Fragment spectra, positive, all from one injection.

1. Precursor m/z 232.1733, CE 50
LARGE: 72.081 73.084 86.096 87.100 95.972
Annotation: Tentatively ValylIsoleucine, CCC(C)C(NC(=O)C(N)C(C)C)C(=O)O or a related isomer (C11H22N2O3, [M+H]+). Class: Carboxylic acids and derivatives. The selected precursor is its M+1 isotope peak. Eluted at 0.3 min.

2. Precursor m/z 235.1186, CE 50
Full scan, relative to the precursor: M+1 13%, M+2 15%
LARGE: 70.065 [C4H8N+ pyrrolinium (proline/pyrrolidine immonium)] 110.071 [C5H8N3+ histidine immonium] 235.118 [precursor] | SMALL: 82.052
Annotation: [M+H]+ of C11H14N4O2, probably Cyclo(his-pro), O=C1C(Cc2cnc[nH]2)N=C(O)C2CCCN12. Class: Carboxylic acids and derivatives. Eluted at 0.3 min.
Ranked candidates for C11H14N4O2 [M+H]+: Cyclo(his-pro), O=C1C(Cc2cnc[nH]2)N=C(O)C2CCCN12 (85%); not listed (15%)

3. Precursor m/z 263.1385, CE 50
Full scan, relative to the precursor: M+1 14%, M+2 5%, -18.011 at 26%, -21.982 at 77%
LARGE: 70.065 [C4H8N+] | SMALL: 51.920 53.935 56.050 [C3H6N+] 83.033 230.274
Annotation: Ion C14H19N2O3+, likely [M+H]+ of C14H18N2O3; structure open. This scan alone may not settle the call. Eluted at 0.3 min.
Ranked candidates for C14H18N2O3 [M+H]+: Prolylyphenylalanine, O=C(O)C(Cc1ccccc1)NC(=O)C1CCCN1 (29%); not listed (71%)

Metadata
Species: Escherichia coli
Mass spectrometer: Thermo Orbitrap Exploris 240
Dose: 4x MIC
Material: culture supernatant
Time: 0 h
Strain: clinical isolate
Dataset: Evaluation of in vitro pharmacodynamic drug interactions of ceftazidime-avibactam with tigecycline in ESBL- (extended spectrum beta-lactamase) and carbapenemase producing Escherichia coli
